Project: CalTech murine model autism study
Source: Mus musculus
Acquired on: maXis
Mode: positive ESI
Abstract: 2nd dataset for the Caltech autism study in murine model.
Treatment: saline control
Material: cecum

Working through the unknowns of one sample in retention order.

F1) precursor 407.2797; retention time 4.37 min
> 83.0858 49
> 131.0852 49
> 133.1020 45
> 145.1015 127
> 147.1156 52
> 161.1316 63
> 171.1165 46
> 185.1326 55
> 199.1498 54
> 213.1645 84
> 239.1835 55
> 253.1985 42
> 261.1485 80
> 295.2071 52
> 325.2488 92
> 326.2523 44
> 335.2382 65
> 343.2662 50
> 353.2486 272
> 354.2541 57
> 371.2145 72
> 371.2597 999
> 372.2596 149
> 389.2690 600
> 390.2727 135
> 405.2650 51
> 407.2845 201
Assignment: Ion formula C24H39O5+; adduct and structure open.

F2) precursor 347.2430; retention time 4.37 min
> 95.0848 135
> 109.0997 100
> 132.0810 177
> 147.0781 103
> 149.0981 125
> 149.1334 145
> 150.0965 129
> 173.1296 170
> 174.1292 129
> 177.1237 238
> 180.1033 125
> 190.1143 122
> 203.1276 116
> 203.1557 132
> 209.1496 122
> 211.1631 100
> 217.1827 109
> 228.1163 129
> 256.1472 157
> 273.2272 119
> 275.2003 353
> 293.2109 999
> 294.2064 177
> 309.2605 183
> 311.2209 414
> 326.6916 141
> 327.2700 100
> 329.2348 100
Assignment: Likely formula C18H34O6 ([M+H]+, ion C18H35O6+).

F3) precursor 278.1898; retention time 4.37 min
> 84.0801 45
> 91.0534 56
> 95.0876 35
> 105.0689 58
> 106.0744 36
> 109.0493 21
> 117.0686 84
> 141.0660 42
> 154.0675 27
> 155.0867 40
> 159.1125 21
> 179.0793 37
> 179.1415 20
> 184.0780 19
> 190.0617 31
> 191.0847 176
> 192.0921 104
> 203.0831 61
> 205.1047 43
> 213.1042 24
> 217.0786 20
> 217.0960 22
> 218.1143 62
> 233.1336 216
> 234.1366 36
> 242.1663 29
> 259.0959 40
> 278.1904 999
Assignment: Ion formula C20H24N+; adduct and structure open.

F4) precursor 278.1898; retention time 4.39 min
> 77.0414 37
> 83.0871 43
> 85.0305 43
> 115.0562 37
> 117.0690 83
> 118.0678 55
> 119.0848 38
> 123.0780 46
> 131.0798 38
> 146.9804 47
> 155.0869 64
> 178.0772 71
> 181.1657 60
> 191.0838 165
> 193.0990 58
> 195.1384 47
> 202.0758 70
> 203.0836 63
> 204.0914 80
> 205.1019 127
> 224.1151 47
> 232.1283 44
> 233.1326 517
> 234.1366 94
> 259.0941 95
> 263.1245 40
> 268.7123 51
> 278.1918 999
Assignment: Ion formula C20H24N+; adduct and structure open.

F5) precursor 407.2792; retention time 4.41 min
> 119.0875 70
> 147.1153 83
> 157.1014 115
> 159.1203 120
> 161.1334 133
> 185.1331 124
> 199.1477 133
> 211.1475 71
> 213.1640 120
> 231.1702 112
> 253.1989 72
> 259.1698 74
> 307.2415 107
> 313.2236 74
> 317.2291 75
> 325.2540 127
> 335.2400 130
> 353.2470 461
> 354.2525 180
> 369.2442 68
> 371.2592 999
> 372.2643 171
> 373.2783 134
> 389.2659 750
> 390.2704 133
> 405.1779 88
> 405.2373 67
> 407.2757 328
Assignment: Likely formula C24H38O5 ([M+H]+, ion C24H39O5+). This scan alone may not settle the call. (p = 0.73).
Peak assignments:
- 407.2757: C24H39O5+ (precursor)
- 371.2592: C24H35O3+
- 353.2470: C24H33O2+
- 307.2415: C23H31+
- 259.1698: C17H23O2+
- 213.1640: C16H21+
- 211.1475: C16H19+
- 199.1477: C15H19+
- 185.1331: C14H17+
- 161.1334: C12H17+
- 157.1014: C12H13+

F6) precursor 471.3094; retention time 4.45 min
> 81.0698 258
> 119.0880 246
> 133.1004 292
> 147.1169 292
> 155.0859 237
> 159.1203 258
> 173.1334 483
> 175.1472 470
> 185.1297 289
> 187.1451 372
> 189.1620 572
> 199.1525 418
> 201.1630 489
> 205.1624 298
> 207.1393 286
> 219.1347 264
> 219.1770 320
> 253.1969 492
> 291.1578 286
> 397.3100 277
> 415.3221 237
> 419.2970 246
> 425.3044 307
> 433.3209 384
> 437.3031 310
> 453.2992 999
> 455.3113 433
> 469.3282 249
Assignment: Neutral losses: H2O to 453.2992, CH2O2 to 425.3044, C2H2O3 to 397.3100. Low-mass fragments fit 155.0859 C12H11+, 147.1169 C11H15+, 81.0698 C6H9+.

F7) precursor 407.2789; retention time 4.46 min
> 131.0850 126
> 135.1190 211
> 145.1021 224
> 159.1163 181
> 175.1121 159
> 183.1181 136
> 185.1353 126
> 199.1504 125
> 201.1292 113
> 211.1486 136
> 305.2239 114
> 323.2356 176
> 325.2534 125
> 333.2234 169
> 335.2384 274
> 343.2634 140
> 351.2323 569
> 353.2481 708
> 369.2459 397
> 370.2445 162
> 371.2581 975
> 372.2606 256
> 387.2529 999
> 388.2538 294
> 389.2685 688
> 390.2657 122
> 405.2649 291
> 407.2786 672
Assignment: Ion formula C24H39O5+; adduct and structure open.

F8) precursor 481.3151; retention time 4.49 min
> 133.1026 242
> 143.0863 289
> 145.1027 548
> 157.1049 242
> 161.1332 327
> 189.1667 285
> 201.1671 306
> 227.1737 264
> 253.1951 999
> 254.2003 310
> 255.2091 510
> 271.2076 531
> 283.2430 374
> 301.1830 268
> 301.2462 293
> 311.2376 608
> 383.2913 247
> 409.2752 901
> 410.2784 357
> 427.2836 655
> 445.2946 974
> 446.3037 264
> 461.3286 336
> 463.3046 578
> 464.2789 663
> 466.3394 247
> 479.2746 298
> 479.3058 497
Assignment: Neutral losses: H2O to 463.3046, 2 H2O to 445.2946, 3 H2O to 427.2836.

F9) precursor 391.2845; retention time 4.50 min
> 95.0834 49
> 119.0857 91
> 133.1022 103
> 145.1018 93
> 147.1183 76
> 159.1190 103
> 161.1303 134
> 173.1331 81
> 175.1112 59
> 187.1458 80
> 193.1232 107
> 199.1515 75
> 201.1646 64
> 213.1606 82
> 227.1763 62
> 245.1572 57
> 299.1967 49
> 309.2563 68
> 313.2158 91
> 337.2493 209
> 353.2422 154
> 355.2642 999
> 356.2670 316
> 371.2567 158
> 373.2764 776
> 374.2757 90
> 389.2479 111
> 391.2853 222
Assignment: Ion formula C24H39O4+; adduct and structure open. This scan alone may not settle the call.

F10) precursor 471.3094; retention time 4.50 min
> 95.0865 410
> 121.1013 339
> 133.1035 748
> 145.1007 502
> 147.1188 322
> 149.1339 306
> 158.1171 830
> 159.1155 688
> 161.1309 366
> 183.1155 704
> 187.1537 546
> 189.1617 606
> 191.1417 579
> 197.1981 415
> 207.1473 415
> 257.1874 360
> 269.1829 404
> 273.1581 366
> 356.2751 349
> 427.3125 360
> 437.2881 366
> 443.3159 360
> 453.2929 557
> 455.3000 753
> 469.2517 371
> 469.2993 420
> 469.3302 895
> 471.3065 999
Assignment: Neutral losses: CO to 443.3159. Low-mass fragments fit 145.1007 C11H13+, 121.1013 C9H13+.

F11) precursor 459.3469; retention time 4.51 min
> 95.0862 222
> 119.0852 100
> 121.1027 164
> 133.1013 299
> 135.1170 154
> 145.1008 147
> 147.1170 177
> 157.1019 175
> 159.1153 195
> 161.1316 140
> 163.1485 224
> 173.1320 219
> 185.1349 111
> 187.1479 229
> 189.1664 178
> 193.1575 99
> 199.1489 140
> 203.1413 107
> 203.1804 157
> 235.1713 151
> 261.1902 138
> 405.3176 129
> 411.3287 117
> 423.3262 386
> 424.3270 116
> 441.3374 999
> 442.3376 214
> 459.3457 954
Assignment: Likely formula C29H46O4 ([M+H]+, ion C29H47O4+). (p = 0.84).
Peak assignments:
- 459.3457: C29H47O4+ (precursor)
- 441.3374: C29H45O3+
- 423.3262: C29H43O2+
- 199.1489: C15H19+
- 187.1479: C14H19+
- 173.1320: C13H17+
- 163.1485: C12H19+
- 161.1316: C12H17+
- 157.1019: C12H13+
- 147.1170: C11H15+
- 145.1008: C11H13+
- 135.1170: C10H15+
- 133.1013: C10H13+
- 119.0852: C9H11+
- 95.0862: C7H11+

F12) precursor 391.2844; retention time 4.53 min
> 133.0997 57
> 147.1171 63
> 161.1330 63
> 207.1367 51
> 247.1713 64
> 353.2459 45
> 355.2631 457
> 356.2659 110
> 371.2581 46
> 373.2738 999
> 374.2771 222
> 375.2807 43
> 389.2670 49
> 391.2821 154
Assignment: [M+H-H2O]+ of C24H40O5; a weak lead is cholic acid, CC(CCC(=O)O)C1CCC2C3C(O)CC4CC(O)CCC4(C)C3CC(O)C12C or something close to it. (p = 0.60).
Candidates, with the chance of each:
- 3beta-Hydroxy-11-oxo-5beta-cholan-24-oic Acid, CC(CCC(=O)O)C1CCC2C3CCC4CC(O)CCC4(C)C3C(=O)CC12C as [M+H]+ 6%
- cholic acid, CC(CCC(=O)O)C1CCC2C3C(O)CC4CC(O)CCC4(C)C3CC(O)C12C as [M+H-H2O]+ 4%
- 3a,7k-chenodeoxy-cholic-acid, CC(CCC(=O)O)C1CCC2C3C(=O)CC4CC(O)CCC4(C)C3CCC12C as [M+H]+ 4%
- none of these 86%
Peak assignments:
- 391.2821: C24H39O4+ (precursor)
- 373.2738: C24H37O3+
- 355.2631: C24H35O2+
- 161.1330: C12H17+
- 147.1171: C11H15+

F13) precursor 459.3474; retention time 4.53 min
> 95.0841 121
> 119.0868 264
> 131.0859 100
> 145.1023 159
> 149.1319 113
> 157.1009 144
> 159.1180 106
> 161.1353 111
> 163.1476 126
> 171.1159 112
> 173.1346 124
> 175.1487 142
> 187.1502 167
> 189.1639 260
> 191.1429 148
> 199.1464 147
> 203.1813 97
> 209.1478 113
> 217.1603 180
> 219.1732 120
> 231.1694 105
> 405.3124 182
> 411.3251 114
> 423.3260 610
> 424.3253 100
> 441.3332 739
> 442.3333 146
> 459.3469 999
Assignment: Ion formula C29H47O4+; adduct and structure open.

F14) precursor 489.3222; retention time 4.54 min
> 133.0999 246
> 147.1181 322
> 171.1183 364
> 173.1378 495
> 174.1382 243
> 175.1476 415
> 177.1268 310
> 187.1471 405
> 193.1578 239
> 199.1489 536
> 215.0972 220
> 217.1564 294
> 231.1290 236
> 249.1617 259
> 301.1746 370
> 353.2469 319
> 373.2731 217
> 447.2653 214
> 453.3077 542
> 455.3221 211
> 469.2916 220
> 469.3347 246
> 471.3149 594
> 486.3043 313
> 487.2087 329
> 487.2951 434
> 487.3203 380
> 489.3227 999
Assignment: Ion formula C29H45O6+; adduct and structure open. This scan alone may not settle the call.

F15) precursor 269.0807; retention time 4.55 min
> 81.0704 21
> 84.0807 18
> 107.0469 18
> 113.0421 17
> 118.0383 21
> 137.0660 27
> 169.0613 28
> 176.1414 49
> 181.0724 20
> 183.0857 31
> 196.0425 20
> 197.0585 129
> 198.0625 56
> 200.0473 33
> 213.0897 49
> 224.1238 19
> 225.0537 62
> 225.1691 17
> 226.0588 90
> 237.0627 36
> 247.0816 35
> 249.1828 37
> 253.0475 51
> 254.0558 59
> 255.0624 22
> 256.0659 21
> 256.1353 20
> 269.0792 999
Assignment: Low-mass fragments fit 84.0807 C5H10N+, 81.0704 C6H9+.

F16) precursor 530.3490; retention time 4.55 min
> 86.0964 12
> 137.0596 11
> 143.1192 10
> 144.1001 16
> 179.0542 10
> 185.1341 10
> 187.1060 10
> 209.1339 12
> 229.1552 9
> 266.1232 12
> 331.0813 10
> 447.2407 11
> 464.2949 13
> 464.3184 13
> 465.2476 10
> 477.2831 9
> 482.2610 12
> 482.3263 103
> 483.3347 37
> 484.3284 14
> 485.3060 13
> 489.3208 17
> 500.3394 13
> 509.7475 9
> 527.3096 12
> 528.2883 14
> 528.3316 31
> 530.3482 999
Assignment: Neutral losses: CH2O to 500.3394. Low-mass fragments fit 86.0964 C5H12N+.

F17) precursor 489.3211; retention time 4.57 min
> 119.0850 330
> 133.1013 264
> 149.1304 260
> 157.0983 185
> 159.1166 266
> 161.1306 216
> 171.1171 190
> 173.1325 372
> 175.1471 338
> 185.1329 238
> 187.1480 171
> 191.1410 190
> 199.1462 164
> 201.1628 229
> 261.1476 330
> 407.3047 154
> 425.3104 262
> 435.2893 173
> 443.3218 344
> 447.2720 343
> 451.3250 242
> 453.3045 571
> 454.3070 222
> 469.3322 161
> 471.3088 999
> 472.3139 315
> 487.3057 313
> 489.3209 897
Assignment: Ion formula C29H45O6+; adduct and structure open.

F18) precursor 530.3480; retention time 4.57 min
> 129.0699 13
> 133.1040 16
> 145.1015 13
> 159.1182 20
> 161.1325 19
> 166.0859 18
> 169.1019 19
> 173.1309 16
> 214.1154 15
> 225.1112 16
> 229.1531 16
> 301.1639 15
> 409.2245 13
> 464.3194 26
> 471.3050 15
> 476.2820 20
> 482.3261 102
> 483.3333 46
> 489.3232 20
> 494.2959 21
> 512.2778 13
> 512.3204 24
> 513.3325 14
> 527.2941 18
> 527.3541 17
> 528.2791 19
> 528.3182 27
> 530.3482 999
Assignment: Best ion formula, uncertain: C31H48NO6+. This ion alone may not settle the call.

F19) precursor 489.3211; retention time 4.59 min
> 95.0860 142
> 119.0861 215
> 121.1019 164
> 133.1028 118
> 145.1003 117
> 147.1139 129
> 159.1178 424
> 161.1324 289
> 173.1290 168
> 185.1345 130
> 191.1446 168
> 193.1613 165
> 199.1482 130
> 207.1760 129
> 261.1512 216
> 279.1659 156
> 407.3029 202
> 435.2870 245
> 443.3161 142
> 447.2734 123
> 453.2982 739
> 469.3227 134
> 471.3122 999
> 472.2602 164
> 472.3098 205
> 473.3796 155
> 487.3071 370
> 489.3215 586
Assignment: Ion formula C29H45O6+; adduct and structure open.
